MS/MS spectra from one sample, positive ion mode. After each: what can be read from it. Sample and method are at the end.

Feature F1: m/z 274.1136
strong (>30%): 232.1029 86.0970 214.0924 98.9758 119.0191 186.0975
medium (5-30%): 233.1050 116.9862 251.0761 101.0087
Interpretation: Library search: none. Formula: undetermined. Losses from the precursor: C2H2O to 232.1029, C2H4O2 to 214.0924. Energy setting: 27.5.

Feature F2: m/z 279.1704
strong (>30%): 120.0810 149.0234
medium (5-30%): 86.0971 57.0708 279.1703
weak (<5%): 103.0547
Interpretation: [M+H]+ of C15H22N2O3; a weak lead is H-Ile-Phe, CCC(C)C(N)C(=O)NC(Cc1ccccc1)C(=O)O or something close to it. Class: Carboxylic acids and derivatives. Confidence 0.63. Energy setting: 27.5.
Possible structures for C15H22N2O3 [M+H]+ (probability): H-Leu-Phe-OH, CC(C)CC(N)C(=O)NC(Cc1ccccc1)C(=O)O 12% | H-Phe-Leu-OH, CC(C)CC(NC(=O)C(N)Cc1ccccc1)C(=O)O 6% | H-Ile-Phe, CCC(C)C(N)C(=O)NC(Cc1ccccc1)C(=O)O 5% | Phenylalanylisoleucine, CCC(C)C(NC(=O)C(N)Cc1ccccc1)C(=O)O 3% | not listed 74%
Fragment ions: 279.1703 = C15H23N2O3+ (precursor) | 149.0234 = C8H5O3+ loss of C7H18N2 | 120.0810 = C8H10N+ loss of C7H13NO3 | 103.0547 = C8H7+ loss of C7H16N2O3 | 86.0971 = C5H12N+ loss of C10H11NO3 | 57.0708 = C4H9+

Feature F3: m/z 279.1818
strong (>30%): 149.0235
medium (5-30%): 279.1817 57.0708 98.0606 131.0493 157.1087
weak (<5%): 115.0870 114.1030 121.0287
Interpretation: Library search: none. Formula: undetermined. Low-mass fragments fit 157.1087 C6H13N4O+, 98.0606 C5H8NO+. Energy setting: 27.5.

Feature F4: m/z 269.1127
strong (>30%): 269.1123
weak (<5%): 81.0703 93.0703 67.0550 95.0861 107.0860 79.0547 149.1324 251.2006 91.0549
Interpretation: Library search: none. Formula: undetermined. Low-mass fragments fit 107.0860 C8H11+, 95.0861 C7H11+, 93.0703 C7H9+, 81.0703 C6H9+, 79.0547 C6H7+. Energy setting: 27.5.

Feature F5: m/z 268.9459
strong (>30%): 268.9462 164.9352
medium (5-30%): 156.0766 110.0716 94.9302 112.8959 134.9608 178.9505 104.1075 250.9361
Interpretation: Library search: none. Formula: undetermined. Losses from the precursor: H2O to 250.9361. Energy setting: 27.5.

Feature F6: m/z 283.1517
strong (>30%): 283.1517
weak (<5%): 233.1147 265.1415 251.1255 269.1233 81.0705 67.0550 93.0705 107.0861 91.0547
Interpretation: Ion formula probably C13H24NaO5+. Confidence 0.70. Energy setting: 27.5.
Fragment ions: 283.1517 = C13H24NaO5+ (precursor) | 265.1415 = C13H22NaO4+ loss of H2O | 251.1255 = C12H20NaO4+ loss of CH4O | 107.0861 = C8H11+ loss of C5H13NaO5 | 93.0705 = C7H9+ loss of C6H15NaO5 | 91.0547 = C7H7+ loss of C6H17NaO5 | 81.0705 = C6H9+ | 67.0550 = C5H7+

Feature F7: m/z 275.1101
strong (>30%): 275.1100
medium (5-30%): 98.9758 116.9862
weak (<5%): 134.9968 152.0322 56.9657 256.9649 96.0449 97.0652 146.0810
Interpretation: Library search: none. Formula: undetermined. Low-mass fragments fit 146.0810 C6H12NO3+, 97.0652 C6H9O+, 96.0449 C5H6NO+. Energy setting: 27.5.

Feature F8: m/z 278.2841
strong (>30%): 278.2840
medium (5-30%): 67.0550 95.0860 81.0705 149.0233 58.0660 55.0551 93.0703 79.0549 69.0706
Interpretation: Ion C19H36N+, likely [M+H]+ of C19H35N; structure open. Confidence 0.89. Energy setting: 27.5.
Fragment ions: 278.2840 = C19H36N+ (precursor) | 95.0860 = C7H11+ loss of C12H25N | 93.0703 = C7H9+ loss of C12H27N | 81.0705 = C6H9+ loss of C13H27N | 79.0549 = C6H7+ loss of C13H29N | 69.0706 = C5H9+ | 67.0550 = C5H7+ | 58.0660 = C3H8N+ | 55.0551 = C4H7+

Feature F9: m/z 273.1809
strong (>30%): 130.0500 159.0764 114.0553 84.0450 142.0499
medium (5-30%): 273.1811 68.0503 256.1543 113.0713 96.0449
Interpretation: Ion C13H25N2O4+, likely [M+H]+ of C13H24N2O4; structure open. Class: Carboxylic acids and derivatives. Confidence 0.89. Energy setting: 27.5.
Possible structures for C13H24N2O4 [M+H]+ (probability): CCCCCC(=O)CCNC(CCC(N)=O)C(=O)O (in silico) 21% | not listed 79%
Fragment ions: 273.1811 = C13H25N2O4+ (precursor) | 256.1543 = C13H22NO4+ loss of NH3 | 159.0764 = C6H11N2O3+ loss of C7H14O | 142.0499 = C6H8NO3+ loss of C7H17NO | 130.0500 = C5H8NO3+ loss of C8H17NO | 114.0553 = C5H8NO2+ loss of C8H17NO2 | 113.0713 = C5H9N2O+ loss of C8H16O3 | 96.0449 = C5H6NO+ loss of C8H19NO3 | 84.0450 = C4H6NO+ loss of C9H19NO3 | 68.0503 = C4H6N+

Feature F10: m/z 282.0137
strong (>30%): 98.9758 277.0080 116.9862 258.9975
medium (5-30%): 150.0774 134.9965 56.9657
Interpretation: Likely calcium adduct ion: CaC6H12NO9+. Confidence 0.74. Energy setting: 27.5.

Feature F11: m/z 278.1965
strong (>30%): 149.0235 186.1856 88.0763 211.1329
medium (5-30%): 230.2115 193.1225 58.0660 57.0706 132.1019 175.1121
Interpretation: The ion is C13H28NO5+. Confidence 0.95. Energy setting: 27.5.
Fragment ions: 211.1329 = C12H19O3+ loss of CH9NO2 | 193.1225 = C12H17O2+ loss of CH11NO3 | 186.1856 = C11H24NO+ loss of C2H4O4 | 175.1121 = C12H15O+ loss of CH13NO4 | 57.0706 = C4H9+

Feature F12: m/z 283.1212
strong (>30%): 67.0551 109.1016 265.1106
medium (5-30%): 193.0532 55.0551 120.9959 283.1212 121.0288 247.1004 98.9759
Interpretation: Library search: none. Formula: undetermined. Losses from the precursor: H2O to 265.1106. Low-mass fragments fit 109.1016 C8H13+. Energy setting: 27.5.

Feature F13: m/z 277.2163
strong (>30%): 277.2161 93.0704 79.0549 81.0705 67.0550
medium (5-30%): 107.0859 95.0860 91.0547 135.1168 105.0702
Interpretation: Tentatively the lipid FA 18:3;O (C18H30O3, [M+H-H2O]+). Confidence 0.51. Energy setting: 27.5.
Fragment ions: 277.2161 = C18H29O2+ (precursor) | 135.1168 = C10H15+ loss of C8H14O2 | 107.0859 = C8H11+ loss of C10H18O2 | 105.0702 = C8H9+ loss of C10H20O2 | 95.0860 = C7H11+ loss of C11H18O2 | 93.0704 = C7H9+ loss of C11H20O2 | 91.0547 = C7H7+ loss of C11H22O2 | 81.0705 = C6H9+ loss of C12H20O2 | 79.0549 = C6H7+ loss of C12H22O2 | 67.0550 = C5H7+

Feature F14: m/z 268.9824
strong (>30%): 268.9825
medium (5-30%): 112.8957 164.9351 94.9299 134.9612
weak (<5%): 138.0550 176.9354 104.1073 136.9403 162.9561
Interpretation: Reads as inorganic or metal-containing ion. Confidence 0.80. Energy setting: 27.5.

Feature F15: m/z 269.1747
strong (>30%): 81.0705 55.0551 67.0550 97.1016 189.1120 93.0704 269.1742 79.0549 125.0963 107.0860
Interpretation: Ion C15H25O4+, likely [M+H]+ of C15H24O4; structure open. Confidence 0.84. Energy setting: 27.5.
Possible structures for C15H24O4 [M+H]+ (probability): C#CCCCCOC(=O)CCCCCCCC(=O)O (in silico) 19% | bis(ethenyl) undecanedioate, C=COC(=O)CCCCCCCCCC(=O)OC=C 4% | not listed 77%
Fragment ions: 269.1742 = C15H25O4+ (precursor) | 189.1120 = C9H17O4+ loss of C6H8 | 125.0963 = C8H13O+ loss of C7H12O3 | 107.0860 = C8H11+ loss of C7H14O4 | 97.1016 = C7H13+ loss of C8H12O4 | 93.0704 = C7H9+ loss of C8H16O4 | 81.0705 = C6H9+ loss of C9H16O4 | 79.0549 = C6H7+ loss of C9H18O4 | 67.0550 = C5H7+ | 55.0551 = C4H7+

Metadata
Source given for the study: Rostellularia procumbens
MS platform: Q Exactive
Study: Reference metabolome of Rostellularia procumbens, several tissues, redundant spectra removed
